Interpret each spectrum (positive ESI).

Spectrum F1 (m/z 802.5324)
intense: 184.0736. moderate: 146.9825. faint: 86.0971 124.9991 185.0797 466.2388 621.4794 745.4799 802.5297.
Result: Ion formula probably C44H78NNaO8P+. Class: Glycerophospholipids. It comes off at 9.2 min.
Peaks:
802.5297 = precursor
146.9825 = C2H5NaO4P+
86.0971 = C5H12N+

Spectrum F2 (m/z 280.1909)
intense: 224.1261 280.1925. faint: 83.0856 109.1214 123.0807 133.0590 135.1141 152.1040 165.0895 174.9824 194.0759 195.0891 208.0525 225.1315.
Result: Unassigned. It comes off at 7.7 min.

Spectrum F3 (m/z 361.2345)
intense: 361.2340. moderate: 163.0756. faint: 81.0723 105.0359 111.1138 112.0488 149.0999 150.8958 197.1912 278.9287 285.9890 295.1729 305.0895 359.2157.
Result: Ion formula probably C20H34NaO4+. It comes off at 8.1 min.

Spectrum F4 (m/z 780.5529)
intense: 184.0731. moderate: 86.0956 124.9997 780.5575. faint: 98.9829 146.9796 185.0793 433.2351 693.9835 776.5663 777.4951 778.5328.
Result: Probably PC 36:5, C44H78NO8P, as [M+H]+. This scan alone may not settle the call. It comes off at 8.1 min.
Peaks:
780.5575 = precursor
124.9997 = C2H6O4P+
86.0956 = C5H12N+

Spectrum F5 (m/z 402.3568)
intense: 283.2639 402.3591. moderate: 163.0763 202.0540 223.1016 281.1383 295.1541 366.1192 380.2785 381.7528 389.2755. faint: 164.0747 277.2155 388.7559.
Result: Composition C23H48NO4+; not identified further. This scan alone may not settle the call. It comes off at 8.2 min.

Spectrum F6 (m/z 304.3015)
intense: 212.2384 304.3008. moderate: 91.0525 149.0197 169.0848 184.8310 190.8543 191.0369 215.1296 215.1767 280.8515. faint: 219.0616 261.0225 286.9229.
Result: Composition C21H38N+; not identified further. This scan alone may not settle the call. It comes off at 7.6 min.

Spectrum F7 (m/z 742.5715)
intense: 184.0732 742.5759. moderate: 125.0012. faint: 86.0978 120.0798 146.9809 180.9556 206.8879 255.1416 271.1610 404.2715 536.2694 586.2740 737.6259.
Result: Probably PC O-34:3, C42H80NO7P, as [M+H]+. It comes off at 8.7 min.
Peaks:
742.5759 = precursor
120.0798 = C8H10N+

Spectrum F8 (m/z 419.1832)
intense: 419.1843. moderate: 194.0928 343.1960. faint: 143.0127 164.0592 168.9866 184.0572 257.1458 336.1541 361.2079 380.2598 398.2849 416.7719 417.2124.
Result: Ion formula probably C24H28NaO5+. This ion alone may not settle the call. It comes off at 8.3 min.

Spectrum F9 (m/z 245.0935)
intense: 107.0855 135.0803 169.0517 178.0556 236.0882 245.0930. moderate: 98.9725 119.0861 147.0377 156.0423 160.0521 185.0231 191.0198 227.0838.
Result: Precursor loses H2O to 227.0838. It comes off at 6.8 min.

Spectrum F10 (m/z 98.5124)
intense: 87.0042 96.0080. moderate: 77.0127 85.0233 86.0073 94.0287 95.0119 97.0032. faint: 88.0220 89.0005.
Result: Unassigned. It comes off at 7.6 min.

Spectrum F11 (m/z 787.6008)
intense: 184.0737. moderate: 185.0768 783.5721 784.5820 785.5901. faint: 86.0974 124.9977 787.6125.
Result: Composition C44H85NO8P+; not identified further. Class: Glycerophospholipids. What was isolated is the M+1 isotope of that ion. It comes off at 8.7 min.

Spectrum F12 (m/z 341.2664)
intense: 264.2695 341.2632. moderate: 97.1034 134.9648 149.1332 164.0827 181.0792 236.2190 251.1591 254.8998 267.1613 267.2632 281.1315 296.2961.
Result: No confident match or formula. It comes off at 9.0 min.

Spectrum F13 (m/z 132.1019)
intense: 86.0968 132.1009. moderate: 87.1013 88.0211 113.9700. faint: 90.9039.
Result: Likely formula C6H13NO2 ([M+H]+, ion C6H14NO2+). Class: Carboxylic acids and derivatives. This scan alone may not settle the call. It comes off at 8.0 min.
Peaks:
132.1009 = precursor
86.0968 = C5H12N+
Ranked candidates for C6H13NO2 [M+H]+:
0.45 Leucine, CC(C)CC(N)C(=O)O
0.07 Isoleucine, CCC(C)C(N)C(=O)O
0.03 Norleucine, CCCCC(N)C(=O)O
0.45 none of these

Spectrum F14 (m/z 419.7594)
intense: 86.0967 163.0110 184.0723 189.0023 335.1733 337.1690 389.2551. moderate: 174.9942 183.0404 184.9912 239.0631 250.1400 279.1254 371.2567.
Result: No annotation. It comes off at 9.3 min.

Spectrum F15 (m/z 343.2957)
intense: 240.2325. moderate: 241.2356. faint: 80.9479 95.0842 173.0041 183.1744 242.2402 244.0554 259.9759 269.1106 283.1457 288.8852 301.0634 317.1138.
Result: Ion formula probably C19H39N2O3+. This scan alone may not settle the call. It comes off at 6.0 min.
Peaks:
240.2325 = C15H30NO+

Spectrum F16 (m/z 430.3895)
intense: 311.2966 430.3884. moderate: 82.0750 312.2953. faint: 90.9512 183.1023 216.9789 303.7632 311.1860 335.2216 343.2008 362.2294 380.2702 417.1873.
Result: Ion formula probably C25H52NO4+. This scan alone may not settle the call. It comes off at 9.1 min.

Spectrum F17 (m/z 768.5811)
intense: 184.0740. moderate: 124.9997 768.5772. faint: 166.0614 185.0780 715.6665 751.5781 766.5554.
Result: Ion formula probably C44H81NO7P+. What was isolated is the M+2 isotope of that ion. It comes off at 9.0 min.

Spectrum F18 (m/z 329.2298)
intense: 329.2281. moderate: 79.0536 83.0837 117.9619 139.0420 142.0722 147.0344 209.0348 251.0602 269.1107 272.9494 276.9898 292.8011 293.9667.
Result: Composition C16H34NaO5+; not identified further. This ion alone may not settle the call. Some main peaks are unassigned, so the spectrum may be mixed. It comes off at 6.3 min.

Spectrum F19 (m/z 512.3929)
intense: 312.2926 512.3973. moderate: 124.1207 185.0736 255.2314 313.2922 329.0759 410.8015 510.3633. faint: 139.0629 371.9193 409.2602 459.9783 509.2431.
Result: Ion formula probably C29H54NO6+. This scan alone may not settle the call. It comes off at 8.1 min.

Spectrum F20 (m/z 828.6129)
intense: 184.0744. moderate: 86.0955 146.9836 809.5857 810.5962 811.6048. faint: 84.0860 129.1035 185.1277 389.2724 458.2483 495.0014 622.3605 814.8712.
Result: Ion formula probably C46H87NO9P+. It comes off at 8.6 min.

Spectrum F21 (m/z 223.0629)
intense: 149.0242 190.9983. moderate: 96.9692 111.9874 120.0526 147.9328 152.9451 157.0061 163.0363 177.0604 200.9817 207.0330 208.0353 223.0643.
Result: Likely calcium adduct ion: CaC10H15O3+. This scan alone may not settle the call. It comes off at 7.3 min.

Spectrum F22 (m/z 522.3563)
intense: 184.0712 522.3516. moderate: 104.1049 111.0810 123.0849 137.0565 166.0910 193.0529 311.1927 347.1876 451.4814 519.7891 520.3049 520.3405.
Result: No confident match or formula. It comes off at 8.1 min.

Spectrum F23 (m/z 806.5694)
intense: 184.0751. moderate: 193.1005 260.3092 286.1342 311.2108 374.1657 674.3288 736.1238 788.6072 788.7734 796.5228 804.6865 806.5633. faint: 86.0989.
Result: Likely formula C46H80NO8P ([M+H]+, ion C46H81NO8P+). Class: Glycerophospholipids. It comes off at 7.7 min.
Peaks:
806.5633 = precursor
311.2108 = C17H29NO4+•
193.1005 = C15H13+

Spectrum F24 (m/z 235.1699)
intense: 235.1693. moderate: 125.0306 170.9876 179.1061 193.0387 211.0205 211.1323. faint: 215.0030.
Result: Likely formula C15H22O2 ([M+H]+, ion C15H23O2+). It comes off at 7.8 min.

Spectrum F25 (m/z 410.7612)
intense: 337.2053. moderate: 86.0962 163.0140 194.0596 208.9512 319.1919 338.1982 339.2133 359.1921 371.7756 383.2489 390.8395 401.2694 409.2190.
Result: Not annotated. It comes off at 8.9 min.

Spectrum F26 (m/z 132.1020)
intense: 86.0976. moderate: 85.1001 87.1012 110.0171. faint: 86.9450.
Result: Composition C6H14NO2+; not identified further. It comes off at 6.1 min.

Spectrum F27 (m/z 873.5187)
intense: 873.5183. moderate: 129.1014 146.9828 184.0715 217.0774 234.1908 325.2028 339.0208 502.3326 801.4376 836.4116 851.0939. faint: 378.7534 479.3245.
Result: Unknown. It comes off at 8.7 min.

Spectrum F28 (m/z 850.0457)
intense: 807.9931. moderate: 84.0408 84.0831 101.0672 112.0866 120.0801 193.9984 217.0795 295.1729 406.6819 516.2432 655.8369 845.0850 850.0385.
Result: No confident match or formula. It comes off at 6.2 min.

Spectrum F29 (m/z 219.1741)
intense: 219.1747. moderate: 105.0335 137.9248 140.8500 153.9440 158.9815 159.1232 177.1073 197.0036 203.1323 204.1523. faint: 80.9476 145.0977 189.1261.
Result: Ion formula probably C15H23O+. It comes off at 8.2 min.

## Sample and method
Acquired on: maXis 4G
Study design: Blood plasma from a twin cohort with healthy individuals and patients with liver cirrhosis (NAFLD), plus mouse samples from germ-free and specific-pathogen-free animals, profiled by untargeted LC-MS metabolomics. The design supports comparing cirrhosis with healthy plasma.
Run type: blank
Dataset: Nobel twin study blood plasma
MassIVE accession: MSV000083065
